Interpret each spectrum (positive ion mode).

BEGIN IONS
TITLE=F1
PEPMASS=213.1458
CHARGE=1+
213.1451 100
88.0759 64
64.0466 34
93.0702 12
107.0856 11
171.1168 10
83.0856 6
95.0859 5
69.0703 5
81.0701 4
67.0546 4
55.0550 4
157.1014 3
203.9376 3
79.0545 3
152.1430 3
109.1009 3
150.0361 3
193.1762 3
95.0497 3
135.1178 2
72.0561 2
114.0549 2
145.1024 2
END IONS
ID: No confident match or formula. Elutes at 203 s.

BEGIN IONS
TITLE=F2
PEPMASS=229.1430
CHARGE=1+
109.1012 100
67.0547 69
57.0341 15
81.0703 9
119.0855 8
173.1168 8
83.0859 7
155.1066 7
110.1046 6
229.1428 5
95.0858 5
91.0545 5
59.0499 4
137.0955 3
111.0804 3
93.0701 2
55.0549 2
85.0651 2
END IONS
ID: Small ions: 109.1012 C8H13+, 95.0858 C7H11+, 83.0859 C6H11+, 81.0703 C6H9+, 67.0547 C5H7+, 57.0341 C3H5O+. Elutes at 204 s.

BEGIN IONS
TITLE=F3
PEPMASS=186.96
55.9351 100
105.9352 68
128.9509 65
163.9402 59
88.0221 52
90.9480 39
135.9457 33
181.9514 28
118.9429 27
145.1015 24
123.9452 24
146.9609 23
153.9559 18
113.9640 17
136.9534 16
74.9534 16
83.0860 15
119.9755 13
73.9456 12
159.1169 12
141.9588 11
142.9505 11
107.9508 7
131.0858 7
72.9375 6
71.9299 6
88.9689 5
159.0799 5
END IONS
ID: Reads as inorganic or metal-containing ion. Elutes at 196 s.

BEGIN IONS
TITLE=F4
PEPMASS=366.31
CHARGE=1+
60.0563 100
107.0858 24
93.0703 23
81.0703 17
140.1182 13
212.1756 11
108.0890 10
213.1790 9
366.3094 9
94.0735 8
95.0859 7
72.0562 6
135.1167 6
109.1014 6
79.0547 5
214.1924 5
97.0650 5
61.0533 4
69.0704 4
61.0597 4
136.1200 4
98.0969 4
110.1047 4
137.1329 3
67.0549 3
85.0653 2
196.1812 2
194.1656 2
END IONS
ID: Small ions: 140.1182 C7H14N3+, 109.1014 C8H13+, 107.0858 C8H11+, 95.0859 C7H11+, 93.0703 C7H9+, 81.0703 C6H9+. Elutes at 192 s.

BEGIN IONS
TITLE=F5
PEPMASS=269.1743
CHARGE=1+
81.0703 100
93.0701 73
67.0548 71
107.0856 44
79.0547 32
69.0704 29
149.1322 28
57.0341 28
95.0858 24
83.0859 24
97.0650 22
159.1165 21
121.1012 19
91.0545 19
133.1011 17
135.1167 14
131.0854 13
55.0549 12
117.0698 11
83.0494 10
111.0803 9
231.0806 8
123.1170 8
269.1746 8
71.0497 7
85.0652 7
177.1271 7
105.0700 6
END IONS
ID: Small ions: 149.1322 C11H17+, 123.1170 C9H15+, 107.0856 C8H11+, 105.0700 C8H9+, 97.0650 C6H9O+, 95.0858 C7H11+, 93.0701 C7H9+, 91.0545 C7H7+, 85.0652 C5H9O+, 83.0859 C6H11+, 83.0494 C5H7O+, 81.0703 C6H9+, 79.0547 C6H7+, 71.0497 C4H7O+, 69.0704 C5H9+, 67.0548 C5H7+, 57.0341 C3H5O+, 55.0549 C4H7+. Often a marker: 91.0545 (benzyl or tropylium); isomers are possible. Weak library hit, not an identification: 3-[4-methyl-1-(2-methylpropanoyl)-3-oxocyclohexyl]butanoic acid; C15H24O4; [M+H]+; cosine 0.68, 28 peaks. Elutes at 201 s.

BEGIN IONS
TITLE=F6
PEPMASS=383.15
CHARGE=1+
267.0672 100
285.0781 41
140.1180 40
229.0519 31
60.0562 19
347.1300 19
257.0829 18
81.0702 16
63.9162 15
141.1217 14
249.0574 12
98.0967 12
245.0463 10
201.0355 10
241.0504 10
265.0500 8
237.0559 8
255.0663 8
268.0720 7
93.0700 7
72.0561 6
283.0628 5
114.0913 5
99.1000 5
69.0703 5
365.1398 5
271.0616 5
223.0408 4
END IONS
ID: Small ions: 140.1180 C7H14N3+, 114.0913 C6H12NO+, 98.0967 C6H12N+, 93.0700 C7H9+, 81.0702 C6H9+. Elutes at 201 s.

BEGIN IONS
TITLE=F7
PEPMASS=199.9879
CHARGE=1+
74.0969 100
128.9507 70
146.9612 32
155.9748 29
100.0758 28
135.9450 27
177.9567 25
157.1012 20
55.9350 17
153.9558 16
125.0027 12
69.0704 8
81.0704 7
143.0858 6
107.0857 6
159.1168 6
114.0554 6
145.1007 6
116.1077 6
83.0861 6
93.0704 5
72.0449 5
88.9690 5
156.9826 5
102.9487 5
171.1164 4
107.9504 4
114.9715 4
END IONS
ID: Likely iron adduct ion: FeC5H8N2O3+. Elutes at 195 s.

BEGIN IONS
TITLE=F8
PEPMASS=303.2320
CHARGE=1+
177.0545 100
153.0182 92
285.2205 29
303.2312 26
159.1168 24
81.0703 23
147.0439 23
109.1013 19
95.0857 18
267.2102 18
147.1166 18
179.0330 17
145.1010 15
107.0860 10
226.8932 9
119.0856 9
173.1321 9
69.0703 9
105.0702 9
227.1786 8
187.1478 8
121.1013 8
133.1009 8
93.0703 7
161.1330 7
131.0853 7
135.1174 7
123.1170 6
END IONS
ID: Small ions: 173.1321 C13H17+, 161.1330 C12H17+, 159.1168 C12H15+, 147.1166 C11H15+, 145.1010 C11H13+, 131.0853 C10H11+, 123.1170 C9H15+, 119.0856 C9H11+, 109.1013 C8H13+, 107.0860 C8H11+, 105.0702 C8H9+, 95.0857 C7H11+, 93.0703 C7H9+, 81.0703 C6H9+, 69.0703 C5H9+. Elutes at 197 s.

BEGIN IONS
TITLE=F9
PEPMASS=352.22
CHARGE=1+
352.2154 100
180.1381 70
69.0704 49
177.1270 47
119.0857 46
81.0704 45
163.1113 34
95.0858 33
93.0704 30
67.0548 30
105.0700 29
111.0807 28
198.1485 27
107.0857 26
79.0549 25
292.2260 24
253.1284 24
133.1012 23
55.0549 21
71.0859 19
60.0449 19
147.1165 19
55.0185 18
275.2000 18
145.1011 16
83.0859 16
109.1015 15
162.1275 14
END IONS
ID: Small ions: 147.1165 C11H15+, 145.1011 C11H13+, 119.0857 C9H11+, 111.0807 C7H11O+, 109.1015 C8H13+, 107.0857 C8H11+, 105.0700 C8H9+, 95.0858 C7H11+, 93.0704 C7H9+, 83.0859 C6H11+, 81.0704 C6H9+, 79.0549 C6H7+, 71.0859 C5H11+, 69.0704 C5H9+, 67.0548 C5H7+, 60.0449 C2H6NO+, 55.0549 C4H7+, 55.0185 C3H3O+. Elutes at 200 s.

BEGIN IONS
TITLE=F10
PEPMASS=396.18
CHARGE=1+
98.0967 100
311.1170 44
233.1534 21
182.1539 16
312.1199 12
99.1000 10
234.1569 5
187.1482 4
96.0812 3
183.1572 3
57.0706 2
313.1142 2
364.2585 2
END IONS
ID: Tentative composition C18H27N4O4S+. What was isolated is the M+1 isotope of that ion. Elutes at 191 s.

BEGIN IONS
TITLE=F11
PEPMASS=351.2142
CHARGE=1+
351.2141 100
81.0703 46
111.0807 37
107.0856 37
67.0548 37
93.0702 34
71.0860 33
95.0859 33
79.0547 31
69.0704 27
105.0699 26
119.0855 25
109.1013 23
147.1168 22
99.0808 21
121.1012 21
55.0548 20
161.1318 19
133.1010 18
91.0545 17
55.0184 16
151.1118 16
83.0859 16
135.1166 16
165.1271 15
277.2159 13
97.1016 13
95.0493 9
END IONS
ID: Small ions: 151.1118 C10H15O+, 147.1168 C11H15+, 119.0855 C9H11+, 111.0807 C7H11O+, 109.1013 C8H13+, 107.0856 C8H11+, 105.0699 C8H9+, 99.0808 C6H11O+, 97.1016 C7H13+, 95.0859 C7H11+, 95.0493 C6H7O+, 93.0702 C7H9+, 91.0545 C7H7+, 83.0859 C6H11+, 81.0703 C6H9+, 79.0547 C6H7+, 71.0860 C5H11+, 69.0704 C5H9+, 67.0548 C5H7+, 55.0548 C4H7+, 55.0184 C3H3O+. Often a marker: 91.0545 (benzyl or tropylium); isomers are possible. Elutes at 202 s.

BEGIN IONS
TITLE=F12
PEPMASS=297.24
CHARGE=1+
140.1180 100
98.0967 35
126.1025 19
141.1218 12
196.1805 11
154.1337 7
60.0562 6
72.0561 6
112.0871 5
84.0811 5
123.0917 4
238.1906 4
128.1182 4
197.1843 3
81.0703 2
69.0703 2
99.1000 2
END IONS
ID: Small ions: 154.1337 C8H16N3+, 140.1180 C7H14N3+, 126.1025 C6H12N3+, 112.0871 C5H10N3+, 84.0811 C5H10N+. Elutes at 193 s.

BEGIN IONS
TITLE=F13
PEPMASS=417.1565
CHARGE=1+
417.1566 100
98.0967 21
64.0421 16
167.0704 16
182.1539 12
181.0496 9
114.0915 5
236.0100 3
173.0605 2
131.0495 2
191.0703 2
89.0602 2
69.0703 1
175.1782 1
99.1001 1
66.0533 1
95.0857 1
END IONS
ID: Small ions: 114.0915 C6H12NO+, 98.0967 C6H12N+, 89.0602 C4H9O2+, 69.0703 C5H9+. Elutes at 192 s.

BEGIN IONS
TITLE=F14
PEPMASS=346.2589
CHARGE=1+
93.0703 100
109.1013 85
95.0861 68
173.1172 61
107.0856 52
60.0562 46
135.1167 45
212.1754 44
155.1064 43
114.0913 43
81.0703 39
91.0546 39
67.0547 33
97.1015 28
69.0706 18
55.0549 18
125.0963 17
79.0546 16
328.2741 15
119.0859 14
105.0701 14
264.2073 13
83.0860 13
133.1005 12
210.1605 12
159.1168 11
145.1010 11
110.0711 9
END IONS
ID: Small ions: 145.1010 C11H13+, 125.0963 C8H13O+, 119.0859 C9H11+, 110.0711 C5H8N3+, 109.1013 C8H13+, 107.0856 C8H11+, 105.0701 C8H9+, 97.1015 C7H13+, 95.0861 C7H11+, 93.0703 C7H9+, 91.0546 C7H7+, 83.0860 C6H11+, 81.0703 C6H9+, 79.0546 C6H7+, 69.0706 C5H9+, 67.0547 C5H7+, 55.0549 C4H7+. Often a marker: 91.0546 (benzyl or tropylium); isomers are possible. Elutes at 200 s.

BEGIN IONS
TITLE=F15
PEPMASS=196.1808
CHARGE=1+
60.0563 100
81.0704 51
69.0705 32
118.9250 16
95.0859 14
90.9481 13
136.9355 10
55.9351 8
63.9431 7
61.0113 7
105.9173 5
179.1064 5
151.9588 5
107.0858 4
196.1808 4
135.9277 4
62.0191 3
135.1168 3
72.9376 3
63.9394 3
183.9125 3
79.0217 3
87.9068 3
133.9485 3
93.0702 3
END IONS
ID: Small ions: 95.0859 C7H11+, 81.0704 C6H9+, 69.0705 C5H9+. Elutes at 192 s.

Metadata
Organism or sample type: Euphorbiaceae
Instrument: Q-Exactive Plus
Preparation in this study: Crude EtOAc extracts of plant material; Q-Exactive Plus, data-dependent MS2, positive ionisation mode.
Setting: New Caledonia
Extract: ethyl acetate
Material: plant crude extract
Method: Q-Exactive Plus, ddMS2, positive mode
Study: New Caledonian Euphorbiaceae part1
